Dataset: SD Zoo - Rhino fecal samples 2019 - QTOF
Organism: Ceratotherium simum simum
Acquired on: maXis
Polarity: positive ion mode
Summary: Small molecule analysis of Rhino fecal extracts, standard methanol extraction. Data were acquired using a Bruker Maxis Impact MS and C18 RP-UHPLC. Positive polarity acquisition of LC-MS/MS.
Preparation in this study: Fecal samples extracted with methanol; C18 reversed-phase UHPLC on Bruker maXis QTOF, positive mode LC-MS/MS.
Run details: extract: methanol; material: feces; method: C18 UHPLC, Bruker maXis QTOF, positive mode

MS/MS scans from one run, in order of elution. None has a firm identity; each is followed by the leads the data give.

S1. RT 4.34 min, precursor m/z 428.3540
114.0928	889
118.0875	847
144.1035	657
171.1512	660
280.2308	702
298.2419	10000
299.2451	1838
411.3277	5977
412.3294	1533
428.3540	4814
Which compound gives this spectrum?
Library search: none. Formula: undetermined. Neutral losses: NH3 to 411.3277. Fragments with one fitting formula: 171.1512 C9H19N2O+, 144.1035 C7H14NO2+, 118.0875 C5H12NO2+.

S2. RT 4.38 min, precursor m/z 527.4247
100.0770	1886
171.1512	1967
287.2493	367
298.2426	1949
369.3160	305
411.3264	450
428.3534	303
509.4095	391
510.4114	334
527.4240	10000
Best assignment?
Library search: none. Formula candidates: C30H59N2O3S+ (score 0.08, explains 81%). Fragments with one fitting formula: 171.1512 C9H19N2O+.

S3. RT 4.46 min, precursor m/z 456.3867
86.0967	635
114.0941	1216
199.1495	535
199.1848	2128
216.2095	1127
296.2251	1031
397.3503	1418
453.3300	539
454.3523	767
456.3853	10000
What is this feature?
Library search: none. Formula: undetermined. Fragments with one fitting formula: 86.0967 C5H12N+. Often a marker: 86.0967 (leucine or isoleucine immonium); isomers are possible.

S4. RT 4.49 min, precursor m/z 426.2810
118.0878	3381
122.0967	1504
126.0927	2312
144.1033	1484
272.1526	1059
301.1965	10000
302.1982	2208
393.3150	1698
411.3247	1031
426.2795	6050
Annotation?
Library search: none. Formula: undetermined. Fragments with one fitting formula: 118.0878 C5H12NO2+.

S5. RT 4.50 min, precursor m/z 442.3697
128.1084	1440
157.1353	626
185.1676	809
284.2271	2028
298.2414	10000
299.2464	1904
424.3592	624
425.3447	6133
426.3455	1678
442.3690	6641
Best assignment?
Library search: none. Formula: undetermined. Neutral losses: NH3 to 425.3447. Fragments with one fitting formula: 157.1353 C8H17N2O+.

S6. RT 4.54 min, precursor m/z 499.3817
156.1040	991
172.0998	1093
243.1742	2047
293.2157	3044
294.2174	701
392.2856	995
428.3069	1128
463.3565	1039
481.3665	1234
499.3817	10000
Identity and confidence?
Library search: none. Formula: undetermined.

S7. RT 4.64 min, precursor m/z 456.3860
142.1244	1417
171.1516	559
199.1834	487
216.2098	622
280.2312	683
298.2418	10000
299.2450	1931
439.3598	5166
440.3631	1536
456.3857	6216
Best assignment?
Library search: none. Formula: undetermined. Neutral losses: NH3 to 439.3598. Fragments with one fitting formula: 142.1244 C8H16NO+.

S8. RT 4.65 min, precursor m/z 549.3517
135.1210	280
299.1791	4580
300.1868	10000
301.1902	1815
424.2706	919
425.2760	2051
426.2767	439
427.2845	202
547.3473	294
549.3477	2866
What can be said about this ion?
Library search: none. Formula candidates: C30H49N2O7+ (score 0.18, explains 83%).

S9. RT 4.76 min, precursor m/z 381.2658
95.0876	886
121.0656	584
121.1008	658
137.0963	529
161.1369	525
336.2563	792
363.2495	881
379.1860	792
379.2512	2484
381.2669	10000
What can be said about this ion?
Ion formula C22H37O5+; adduct and structure open. A better scan would help confirm this.

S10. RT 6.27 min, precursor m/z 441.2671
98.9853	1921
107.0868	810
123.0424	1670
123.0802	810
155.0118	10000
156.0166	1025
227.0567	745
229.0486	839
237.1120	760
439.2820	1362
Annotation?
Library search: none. Formula: undetermined. Fragments with one fitting formula: 107.0868 C8H11+.

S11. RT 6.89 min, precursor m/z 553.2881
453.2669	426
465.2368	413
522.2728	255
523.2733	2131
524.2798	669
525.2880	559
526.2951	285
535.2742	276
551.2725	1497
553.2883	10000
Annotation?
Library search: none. Formula candidates: C26H41N4O9+ (score 0.09, explains 92%). Neutral losses: H2O to 535.2742.

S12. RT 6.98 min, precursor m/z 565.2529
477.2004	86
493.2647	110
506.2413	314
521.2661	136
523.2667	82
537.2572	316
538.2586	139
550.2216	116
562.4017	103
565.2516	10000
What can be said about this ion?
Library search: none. Formula: undetermined. Neutral losses: CO to 537.2572, CO2 to 521.2661.

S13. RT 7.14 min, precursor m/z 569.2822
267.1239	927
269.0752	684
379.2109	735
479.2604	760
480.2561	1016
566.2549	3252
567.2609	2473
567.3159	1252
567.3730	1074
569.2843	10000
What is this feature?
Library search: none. Formula: undetermined.

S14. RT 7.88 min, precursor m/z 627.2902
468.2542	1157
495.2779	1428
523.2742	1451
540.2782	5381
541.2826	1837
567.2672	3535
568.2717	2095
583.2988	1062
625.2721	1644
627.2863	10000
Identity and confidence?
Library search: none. Formula: undetermined. Neutral losses: CO2 to 583.2988, C2H4O2 to 567.2672.

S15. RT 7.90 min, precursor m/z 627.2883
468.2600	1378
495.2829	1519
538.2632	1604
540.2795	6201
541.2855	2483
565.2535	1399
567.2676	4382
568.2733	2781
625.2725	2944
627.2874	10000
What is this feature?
Best ion formula, uncertain: C35H39N4O7+. A better scan would help confirm this. (p = 0.70).
Peak formulas, by exact mass: m/z 538.2632 C34H36NO5+ loss of CH3N3O2; m/z 540.2795 C34H38NO5+ loss of CHN3O2; m/z 627.2874 precursor
Possible structures for C35H38N4O7 [M+H]+ (probability): CCC1c2cc3[nH]c4c(c3C)C(=O)C(O)(C(=O)OC)c4c3nc(cc4[nH]c(cc(n2)C1C)c(C(C)=O)c4C)C(C)C3CCC(=O)O, p=0.25; none of these, p=0.75
